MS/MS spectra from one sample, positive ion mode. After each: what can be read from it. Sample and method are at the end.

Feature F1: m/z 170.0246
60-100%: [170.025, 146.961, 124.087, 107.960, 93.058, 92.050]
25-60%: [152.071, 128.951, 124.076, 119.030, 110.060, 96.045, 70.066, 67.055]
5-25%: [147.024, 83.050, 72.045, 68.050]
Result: Ion formula C5H9NNaO2S+; adduct and structure open. Another ion of the same compound would help confirm this. Observed at 132 s.

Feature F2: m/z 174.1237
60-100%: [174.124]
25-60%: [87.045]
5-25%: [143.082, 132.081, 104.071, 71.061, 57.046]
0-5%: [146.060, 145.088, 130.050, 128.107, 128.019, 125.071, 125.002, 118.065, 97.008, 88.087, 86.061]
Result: Likely formula C7H15N3O2 ([M+H]+, ion C7H16N3O2+). Observed at 154 s.
Structure candidates for C7H15N3O2 [M+H]+, most likely first: CN=C(NC)NCCCC(=O)O (in silico) (0.23); something else (0.77)
Peak assignments: 174.124: C7H16N3O2+ (precursor); 143.082: C6H11N2O2+; 125.071: C6H9N2O+; 104.071: C4H10NO2+; 88.087: C3H10N3+; 87.045: C4H7O2+; 86.061: C4H8NO+; 71.061: C3H7N2+; 57.046: C2H5N2+

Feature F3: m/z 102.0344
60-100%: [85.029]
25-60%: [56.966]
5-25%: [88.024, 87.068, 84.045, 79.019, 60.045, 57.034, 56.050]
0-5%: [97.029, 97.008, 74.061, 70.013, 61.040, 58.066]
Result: No confident formula. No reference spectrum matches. Observed at 290 s.

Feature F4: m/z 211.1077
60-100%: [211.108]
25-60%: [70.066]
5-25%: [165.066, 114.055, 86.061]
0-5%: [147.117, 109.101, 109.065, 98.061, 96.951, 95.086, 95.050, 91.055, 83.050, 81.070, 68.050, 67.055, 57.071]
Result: Tentatively Cyclic-Pro-hyp, O=C1C2CC(O)CN2C(=O)C2CCCN12 or a related isomer (C10H14N2O3, [M+H]+). Observed at 287 s.
Structure candidates for C10H14N2O3 [M+H]+, most likely first: Cyclic-Pro-hyp, O=C1C2CC(O)CN2C(=O)C2CCCN12 (0.57); something else (0.43)
Peak assignments: 211.108: C10H15N2O3+ (precursor); 165.066: C8H9N2O2+; 114.055: C5H8NO2+; 98.061: C5H8NO+; 95.086: C7H11+; 86.061: C4H8NO+; 70.066: C4H8N+; 68.050: C4H6N+

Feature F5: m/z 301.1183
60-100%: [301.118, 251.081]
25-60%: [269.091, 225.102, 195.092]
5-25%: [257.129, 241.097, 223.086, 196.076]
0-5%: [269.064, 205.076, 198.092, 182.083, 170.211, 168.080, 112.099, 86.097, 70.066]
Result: Likely formula C16H16N2O4 ([M+H]+, ion C16H17N2O4+). Observed at 291 s.

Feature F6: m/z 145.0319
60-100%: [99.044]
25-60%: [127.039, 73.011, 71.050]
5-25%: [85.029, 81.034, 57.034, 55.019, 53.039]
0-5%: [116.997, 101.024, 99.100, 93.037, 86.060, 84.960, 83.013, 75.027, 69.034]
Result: Tentative composition C6H9O2S+. Observed at 182 s.
Structure candidates for C6H8O2S [M+H]+, most likely first: prop-2-enylsulfanyl prop-2-enoate, C=CCSOC(=O)C=C (0.06); 3-sulfanylprop-2-enyl prop-2-enoate, C=CC(=O)OCC=CS (0.06); something else (0.88)
Peak assignments: 99.044: C5H7O2+; 85.029: C4H5O2+; 81.034: C5H5O+; 73.011: C3H5S+; 71.050: C4H7O+; 57.034: C3H5O+; 55.019: C3H3O+; 53.039: C4H5+

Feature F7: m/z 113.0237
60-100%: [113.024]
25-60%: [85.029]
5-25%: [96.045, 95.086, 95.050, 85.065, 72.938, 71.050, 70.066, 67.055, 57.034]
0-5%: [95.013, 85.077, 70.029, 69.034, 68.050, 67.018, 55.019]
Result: Mass differences fit H2O to 95.013, CO to 85.029, CO2 to 69.034, CH2O2 to 67.018. Small ions: 95.013 C5H3O2+, 85.029 C4H5O2+, 69.034 C4H5O+, 67.018 C4H3O+. No confident formula. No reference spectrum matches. Observed at 203 s.

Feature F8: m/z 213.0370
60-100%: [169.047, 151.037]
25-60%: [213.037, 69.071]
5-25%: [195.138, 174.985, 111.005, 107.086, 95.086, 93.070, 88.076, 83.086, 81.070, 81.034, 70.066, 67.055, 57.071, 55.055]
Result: Mass differences fit CO2 to 169.047. Small ions: 81.034 C5H5O+, 57.071 C4H9+. No confident formula. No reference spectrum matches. Observed at 112 s.

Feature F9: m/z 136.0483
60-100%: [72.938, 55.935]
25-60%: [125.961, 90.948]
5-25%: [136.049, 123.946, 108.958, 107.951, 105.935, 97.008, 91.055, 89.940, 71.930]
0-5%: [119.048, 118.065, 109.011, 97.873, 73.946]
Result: Likely inorganic or metal-containing ion. Observed at 235 s.

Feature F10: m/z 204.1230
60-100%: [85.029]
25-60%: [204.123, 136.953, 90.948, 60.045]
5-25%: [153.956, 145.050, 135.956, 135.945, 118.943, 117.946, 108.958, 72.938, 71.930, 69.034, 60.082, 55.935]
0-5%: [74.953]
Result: Ion formula C9H18NO4+; adduct and structure open. A better scan would help confirm this. Observed at 120 s.
Peak assignments: 204.123: C9H18NO4+ (precursor); 145.050: C6H9O4+; 85.029: C4H5O2+; 69.034: C4H5O+; 60.082: C3H10N+; 60.045: C2H6NO+

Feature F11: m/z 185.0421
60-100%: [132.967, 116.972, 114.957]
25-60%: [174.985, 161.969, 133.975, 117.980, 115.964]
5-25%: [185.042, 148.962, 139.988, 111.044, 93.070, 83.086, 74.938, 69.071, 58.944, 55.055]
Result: Tentative composition C6H10NaO5+. Much of the strong signal is not assigned to this ion. Observed at 153 s.

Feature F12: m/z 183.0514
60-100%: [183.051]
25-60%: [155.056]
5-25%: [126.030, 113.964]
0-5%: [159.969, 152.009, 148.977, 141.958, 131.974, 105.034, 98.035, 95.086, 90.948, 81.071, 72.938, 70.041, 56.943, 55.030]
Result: [M+H]+ of C6H6N4O3; best candidate, uncertain: 1-methyluric acid, Cn1c(=O)[nH]c2[nH]c(=O)[nH]c2c1=O. Observed at 278 s.
Structure candidates for C6H6N4O3 [M+H]+, most likely first: 1-methyluric acid, Cn1c(=O)[nH]c2[nH]c(=O)[nH]c2c1=O (0.63); CN1C(=O)NC(=N)C(=NC=O)C1=O (0.05); something else (0.32)
Peak assignments: 183.051: C6H7N4O3+ (precursor); 155.056: C5H7N4O2+; 126.030: C4H4N3O2+; 98.035: C3H4N3O+; 55.030: C2H3N2+

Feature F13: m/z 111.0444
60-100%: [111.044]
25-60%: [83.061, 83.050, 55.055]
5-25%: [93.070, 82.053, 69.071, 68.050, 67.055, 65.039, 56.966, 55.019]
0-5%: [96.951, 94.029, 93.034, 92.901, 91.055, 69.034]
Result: Likely formula C6H6O2 ([M+H]+, ion C6H7O2+). Observed at 236 s.

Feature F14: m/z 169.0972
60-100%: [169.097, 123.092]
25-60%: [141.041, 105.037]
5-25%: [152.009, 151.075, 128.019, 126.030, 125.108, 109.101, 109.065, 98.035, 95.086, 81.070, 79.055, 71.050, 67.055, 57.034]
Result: Likely formula C8H12N2O2 ([M+H]+, ion C8H13N2O2+). Observed at 109 s.
Peak assignments: 169.097: C8H13N2O2+ (precursor); 125.108: C7H13N2+; 123.092: C7H11N2+; 109.065: C7H9O+; 95.086: C7H11+; 81.070: C6H9+; 79.055: C6H7+; 71.050: C4H7O+; 67.055: C5H7+; 57.034: C3H5O+

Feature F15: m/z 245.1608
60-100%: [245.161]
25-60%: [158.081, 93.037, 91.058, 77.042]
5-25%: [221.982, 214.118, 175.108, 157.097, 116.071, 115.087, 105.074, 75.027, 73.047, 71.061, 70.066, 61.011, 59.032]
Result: Likely formula C10H20N4O3 ([M+H]+, ion C10H21N4O3+). Observed at 144 s.

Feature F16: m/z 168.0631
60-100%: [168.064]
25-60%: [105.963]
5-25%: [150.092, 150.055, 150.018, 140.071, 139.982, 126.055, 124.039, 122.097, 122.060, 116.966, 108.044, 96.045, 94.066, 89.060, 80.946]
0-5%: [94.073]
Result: Ion formula C6H11NNaO3+; adduct and structure open. Another ion of the same compound would help confirm this. Observed at 186 s.

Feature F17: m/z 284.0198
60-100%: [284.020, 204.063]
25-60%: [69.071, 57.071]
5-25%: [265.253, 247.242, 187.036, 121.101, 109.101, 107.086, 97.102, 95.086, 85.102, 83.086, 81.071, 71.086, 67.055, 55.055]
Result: Likely formula C9H11NO6S ([M+Na]+, ion C9H11NNaO6S+). Observed at 139 s.
Structure candidates for C9H11NO6S [M+Na]+, most likely first: tyrosine O-sulfate, NC(Cc1ccc(OS(=O)(=O)O)cc1)C(=O)O (0.15); something else (0.85)
Peak assignments: 284.020: C9H11NNaO6S+ (precursor); 204.063: C9H11NNaO3+; 187.036: C9H8NaO3+; 107.086: C8H11+; 95.086: C7H11+; 83.086: C6H11+; 81.071: C6H9+; 69.071: C5H9+; 67.055: C5H7+; 57.071: C4H9+; 55.055: C4H7+

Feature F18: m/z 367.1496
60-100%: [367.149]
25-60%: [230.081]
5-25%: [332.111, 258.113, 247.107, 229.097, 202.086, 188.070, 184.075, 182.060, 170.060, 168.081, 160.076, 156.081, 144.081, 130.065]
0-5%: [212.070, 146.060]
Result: Small ions: 156.081 C11H10N+, 130.065 C9H8N+. Commonly read as 130.065 (indole methylene), though other structures fit. No confident formula. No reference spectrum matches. Observed at 283 s.

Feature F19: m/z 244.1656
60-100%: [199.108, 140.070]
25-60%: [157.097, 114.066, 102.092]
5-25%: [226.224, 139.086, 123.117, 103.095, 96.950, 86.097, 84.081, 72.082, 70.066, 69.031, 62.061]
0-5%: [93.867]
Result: Tentative composition C11H22N3O3+. This spectrum alone may not be enough to confirm it. Observed at 291 s.
Peak assignments: 199.108: C9H15N2O3+; 157.097: C7H13N2O2+; 140.070: C7H10NO2+; 139.086: C7H11N2O+; 123.117: C9H15+; 114.066: C4H8N3O+; 102.092: C5H12NO+; 86.097: C5H12N+; 84.081: C5H10N+; 72.082: C4H10N+; 70.066: C4H8N+; 62.061: C2H8NO+

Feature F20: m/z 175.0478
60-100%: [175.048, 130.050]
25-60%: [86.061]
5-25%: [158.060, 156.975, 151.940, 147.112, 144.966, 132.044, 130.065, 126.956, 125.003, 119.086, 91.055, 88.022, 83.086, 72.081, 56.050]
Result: Ion formula C7H8N2NaO2+; adduct and structure open. Another ion of the same compound would help confirm this. Observed at 180 s.

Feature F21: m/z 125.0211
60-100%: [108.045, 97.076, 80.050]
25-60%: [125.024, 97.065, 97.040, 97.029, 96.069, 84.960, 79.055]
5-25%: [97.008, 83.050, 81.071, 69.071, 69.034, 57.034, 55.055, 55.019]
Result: Small ions: 69.034 C4H5O+. No confident formula. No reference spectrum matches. Observed at 100 s.

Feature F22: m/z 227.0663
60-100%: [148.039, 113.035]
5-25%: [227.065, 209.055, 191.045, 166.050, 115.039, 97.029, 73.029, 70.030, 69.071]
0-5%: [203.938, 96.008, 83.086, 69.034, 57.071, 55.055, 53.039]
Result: Likely formula C9H10N2O5 ([M+H]+, ion C9H11N2O5+). Observed at 208 s.
Structure candidates for C9H10N2O5 [M+H]+, most likely first: O=c1ccn(C2=CC(O)C(CO)O2)c(=O)[nH]1 (0.16); O=c1ccn(C2OC(CO)=CC2O)c(=O)[nH]1 (0.12); O=c1ccn2c(n1)OCC1OC2C(O)C1O (0.04); O=c1ccn2c(n1)OC1C(CO)OC2C1O (0.03); something else (0.65)
Peak assignments: 227.065: C9H11N2O5+ (precursor); 191.045: C9H7N2O3+; 166.050: C8H8NO3+; 148.039: C8H6NO2+; 113.035: C4H5N2O2+; 97.029: C5H5O2+; 83.086: C6H11+; 73.029: C3H5O2+; 70.030: C3H4NO+; 69.071: C5H9+; 69.034: C4H5O+; 55.055: C4H7+

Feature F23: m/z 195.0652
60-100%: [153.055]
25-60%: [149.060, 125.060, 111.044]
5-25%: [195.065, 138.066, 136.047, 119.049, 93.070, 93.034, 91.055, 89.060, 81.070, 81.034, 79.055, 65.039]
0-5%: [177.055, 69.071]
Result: Tentatively Vanillin acetate, COc1cc(C=O)ccc1OC(C)=O or a related isomer (C10H10O4, [M+H]+). Observed at 228 s.
Structure candidates for C10H10O4 [M+H]+, most likely first: Vanillin acetate, COc1cc(C=O)ccc1OC(C)=O (0.37); (5-formyl-2-methoxyphenyl) acetate, COc1ccc(C=O)cc1OC(C)=O (0.07); something else (0.56)
Peak assignments: 195.065: C10H11O4+ (precursor); 177.055: C10H9O3+; 153.055: C8H9O3+; 149.060: C9H9O2+; 125.060: C7H9O2+; 119.049: C8H7O+; 111.044: C6H7O2+; 93.070: C7H9+; 93.034: C6H5O+; 91.055: C7H7+; 81.070: C6H9+; 81.034: C5H5O+; 79.055: C6H7+; 65.039: C5H5+

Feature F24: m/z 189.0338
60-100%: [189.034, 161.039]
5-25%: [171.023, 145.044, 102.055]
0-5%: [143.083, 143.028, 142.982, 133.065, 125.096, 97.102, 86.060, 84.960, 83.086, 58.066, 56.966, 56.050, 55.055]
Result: Mass differences fit CO to 161.039, CO2 to 145.044. Small ions: 102.055 C4H8NO2+. No confident formula. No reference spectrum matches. Observed at 237 s.

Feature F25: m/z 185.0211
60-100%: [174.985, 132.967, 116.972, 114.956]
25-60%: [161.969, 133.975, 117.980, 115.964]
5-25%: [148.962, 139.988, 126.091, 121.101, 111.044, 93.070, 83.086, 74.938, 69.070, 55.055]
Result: Tentative composition C6H10KO4+. Another ion of the same compound would help confirm this. Much of the strong signal is not assigned to this ion. Observed at 236 s.

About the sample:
Source: Homo sapiens
Study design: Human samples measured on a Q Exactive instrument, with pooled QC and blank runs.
This injection: method: Q Exactive
Title: data grenoble-08-06-2020-blabla
Keywords: chu
MassIVE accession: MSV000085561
